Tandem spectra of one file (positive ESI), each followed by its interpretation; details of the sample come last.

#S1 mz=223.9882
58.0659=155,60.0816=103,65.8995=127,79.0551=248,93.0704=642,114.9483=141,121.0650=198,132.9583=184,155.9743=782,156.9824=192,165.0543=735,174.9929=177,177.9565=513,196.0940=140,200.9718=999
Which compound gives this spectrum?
Reads as inorganic or metal-containing ion. This scan alone may not settle the call. Eluted at 26.3 min.

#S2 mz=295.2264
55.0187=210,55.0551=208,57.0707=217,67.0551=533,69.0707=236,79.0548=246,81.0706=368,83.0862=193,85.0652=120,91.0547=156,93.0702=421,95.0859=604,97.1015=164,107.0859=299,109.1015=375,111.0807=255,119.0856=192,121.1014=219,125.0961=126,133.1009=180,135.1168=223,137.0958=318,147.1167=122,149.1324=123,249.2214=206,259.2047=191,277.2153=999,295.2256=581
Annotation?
Mass differences fit CH2O2 to 249.2214. Small ions: 149.1324 C11H17+, 147.1167 C11H15+, 135.1168 C10H15+, 125.0961 C8H13O+, 121.1014 C9H13+, 119.0856 C9H11+, 111.0807 C7H11O+, 109.1015 C8H13+, 107.0859 C8H11+, 97.1015 C7H13+, 95.0859 C7H11+, 93.0702 C7H9+, 91.0547 C7H7+, 85.0652 C5H9O+, 83.0862 C6H11+, 81.0706 C6H9+, 79.0548 C6H7+. Eluted at 26.3 min.

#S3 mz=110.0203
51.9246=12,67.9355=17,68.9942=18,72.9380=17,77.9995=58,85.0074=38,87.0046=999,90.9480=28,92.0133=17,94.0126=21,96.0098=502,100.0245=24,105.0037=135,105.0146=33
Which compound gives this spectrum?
Probably not a sample metabolite as such: magnesium adduct ion, MgC2H4N3O+. Eluted at 26.5 min.

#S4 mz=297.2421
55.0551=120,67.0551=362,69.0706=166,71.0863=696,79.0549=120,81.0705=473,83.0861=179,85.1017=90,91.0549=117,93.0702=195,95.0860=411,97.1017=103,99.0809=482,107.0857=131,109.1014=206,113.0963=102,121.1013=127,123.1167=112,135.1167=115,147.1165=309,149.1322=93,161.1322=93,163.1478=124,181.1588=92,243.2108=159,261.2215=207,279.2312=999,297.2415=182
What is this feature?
The ion is C18H33O3+. Eluted at 26.5 min.
Peak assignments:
55.0551 C4H7+
67.0551 C5H7+
69.0706 C5H9+
71.0863 C5H11+
79.0549 C6H7+
81.0705 C6H9+
83.0861 C6H11+
85.1017 C6H13+
91.0549 C7H7+
93.0702 C7H9+
95.0860 C7H11+
97.1017 C7H13+
99.0809 C6H11O+
107.0857 C8H11+
109.1014 C8H13+
113.0963 C7H13O+
121.1013 C9H13+
123.1167 C9H15+
135.1167 C10H15+
147.1165 C11H15+
149.1322 C11H17+
161.1322 C12H17+
163.1478 C12H19+
181.1588 C12H21O+
243.2108 C18H27+ (loss of 3 H2O)
261.2215 C18H29O+ (loss of 2 H2O)
297.2415 precursor

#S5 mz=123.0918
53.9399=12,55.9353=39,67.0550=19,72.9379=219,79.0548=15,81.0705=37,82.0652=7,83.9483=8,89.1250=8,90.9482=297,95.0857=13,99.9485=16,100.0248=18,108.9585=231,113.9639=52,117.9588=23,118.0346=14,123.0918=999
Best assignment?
Tentative composition C7H11N2+. This spectrum alone may not be enough to confirm it. Eluted at 26.5 min.

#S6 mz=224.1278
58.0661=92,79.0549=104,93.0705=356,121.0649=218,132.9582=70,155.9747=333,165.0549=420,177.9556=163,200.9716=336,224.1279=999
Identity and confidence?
Tentative composition C12H18NO3+. Eluted at 26.6 min.
Peak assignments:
58.0661 C3H8N+
79.0549 C6H7+
93.0705 C7H9+
121.0649 C8H9O+
165.0549 C9H9O3+ (loss of C3H9N)
224.1279 precursor

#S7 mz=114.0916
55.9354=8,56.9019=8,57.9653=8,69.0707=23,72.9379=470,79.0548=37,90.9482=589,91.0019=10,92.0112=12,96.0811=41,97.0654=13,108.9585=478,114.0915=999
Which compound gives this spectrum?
Tentative composition C6H12NO+. Much of the strong signal is not assigned to this ion. Eluted at 26.6 min.

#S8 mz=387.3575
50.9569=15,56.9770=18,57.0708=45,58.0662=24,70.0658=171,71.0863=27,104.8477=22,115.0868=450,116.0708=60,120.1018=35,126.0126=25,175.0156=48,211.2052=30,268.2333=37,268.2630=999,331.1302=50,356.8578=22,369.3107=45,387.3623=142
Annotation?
Tentative composition C22H47N2O3+. Eluted at 26.6 min.

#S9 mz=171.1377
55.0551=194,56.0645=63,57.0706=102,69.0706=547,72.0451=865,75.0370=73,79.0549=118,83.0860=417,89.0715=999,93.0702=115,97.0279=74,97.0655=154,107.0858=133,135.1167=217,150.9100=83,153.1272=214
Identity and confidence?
C10H19O2+; most likely C10H18O2 as [M+H]+. No structure assigned. Eluted at 26.6 min.
Ranked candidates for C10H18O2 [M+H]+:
0.24 3-hexenyl butyrate, CCC=CCCOC(=O)CCC
0.10 delta-Decalactone, CCCCCC1CCCC(=O)O1
0.06 Citronellic acid, CC(C)=CCCC(C)CC(=O)O
0.04 3Z-Hexenyl isobutyrate, CCC=CCCOC(=O)C(C)C
0.56 not listed
Peak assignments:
55.0551 C4H7+
57.0706 C4H9+
69.0706 C5H9+
79.0549 C6H7+ (loss of C4H12O2)
83.0860 C6H11+ (loss of C4H8O2)
93.0702 C7H9+ (loss of C3H10O2)
97.0655 C6H9O+ (loss of C4H10O)
107.0858 C8H11+ (loss of C2H8O2)
135.1167 C10H15+ (loss of 2 H2O)
153.1272 C10H17O+ (loss of H2O)

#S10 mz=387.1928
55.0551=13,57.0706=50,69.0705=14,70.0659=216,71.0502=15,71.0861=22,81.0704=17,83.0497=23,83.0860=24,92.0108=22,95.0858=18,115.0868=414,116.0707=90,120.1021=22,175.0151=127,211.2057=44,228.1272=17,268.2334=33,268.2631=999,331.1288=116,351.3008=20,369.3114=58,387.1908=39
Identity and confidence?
Small ions: 116.0707 C5H10NO2+, 115.0868 C5H11N2O+. Eluted at 26.7 min.

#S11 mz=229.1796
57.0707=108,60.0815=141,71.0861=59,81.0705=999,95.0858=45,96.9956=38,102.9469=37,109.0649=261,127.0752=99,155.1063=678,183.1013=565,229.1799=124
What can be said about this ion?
C13H25O3+; most likely C13H24O3 as [M+H]+. No structure assigned. Eluted at 26.7 min.
Peak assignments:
57.0707 C4H9+
71.0861 C5H11+
81.0705 C6H9+
95.0858 C7H11+
109.0649 C7H9O+
127.0752 C7H11O2+
155.1063 C9H15O2+ (loss of C4H10O)
229.1799 precursor

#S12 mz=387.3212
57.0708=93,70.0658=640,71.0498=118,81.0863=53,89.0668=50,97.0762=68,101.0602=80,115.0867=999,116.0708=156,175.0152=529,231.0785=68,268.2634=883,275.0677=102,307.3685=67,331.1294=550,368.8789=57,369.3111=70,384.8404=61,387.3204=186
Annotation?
C21H43N2O4+; most likely C21H42N2O4 as [M+H]+. No structure assigned. Eluted at 26.7 min.
Peak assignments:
57.0708 C4H9+
70.0658 C4H8N+
71.0498 C4H7O+
97.0762 C5H9N2+
101.0602 C5H9O2+
115.0867 C5H11N2O+
116.0708 C5H10NO2+
268.2634 C17H34NO+
369.3111 C21H41N2O3+ (loss of H2O)
387.3204 precursor

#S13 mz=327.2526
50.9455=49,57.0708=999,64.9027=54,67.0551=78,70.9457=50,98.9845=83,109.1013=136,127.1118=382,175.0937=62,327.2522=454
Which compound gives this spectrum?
Tentative composition C19H35O4+. Eluted at 26.7 min.
Peak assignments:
57.0708 C4H9+
67.0551 C5H7+
109.1013 C8H13+
127.1118 C8H15O+
327.2522 precursor

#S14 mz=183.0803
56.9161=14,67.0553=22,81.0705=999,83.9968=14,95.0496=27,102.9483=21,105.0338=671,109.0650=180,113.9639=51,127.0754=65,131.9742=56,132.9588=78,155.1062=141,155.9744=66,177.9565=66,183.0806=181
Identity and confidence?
Tentative composition C13H11O+. Eluted at 26.8 min.

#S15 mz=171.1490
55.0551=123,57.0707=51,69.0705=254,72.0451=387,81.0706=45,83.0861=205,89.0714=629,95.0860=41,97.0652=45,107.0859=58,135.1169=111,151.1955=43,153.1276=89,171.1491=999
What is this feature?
Tentatively 3-Cyclohexyl-1,1-dimethylurea, CN(C)C(=O)NC1CCCCC1 (C9H18N2O, [M+H]+). Eluted at 26.8 min.
Ranked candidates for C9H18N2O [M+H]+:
0.60 3-Cyclohexyl-1,1-dimethylurea, CN(C)C(=O)NC1CCCCC1
0.40 not listed
Peak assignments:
55.0551 C4H7+
57.0707 C4H9+
69.0705 C5H9+
72.0451 C3H6NO+ (loss of C6H13N)
81.0706 C6H9+ (loss of C3H10N2O)
83.0861 C6H11+ (loss of C3H8N2O)
89.0714 C3H9N2O+ (loss of C6H10)
95.0860 C7H11+ (loss of C2H8N2O)
97.0652 C6H9O+ (loss of C3H10N2)
107.0859 C8H11+ (loss of CH8N2O)
171.1491 precursor

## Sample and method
Acquired on: Q Exactive
Study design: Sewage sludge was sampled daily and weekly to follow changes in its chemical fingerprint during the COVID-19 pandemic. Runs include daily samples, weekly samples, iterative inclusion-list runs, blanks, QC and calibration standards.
Material: sewage sludge
Method: iterative inclusion list acquisition
Data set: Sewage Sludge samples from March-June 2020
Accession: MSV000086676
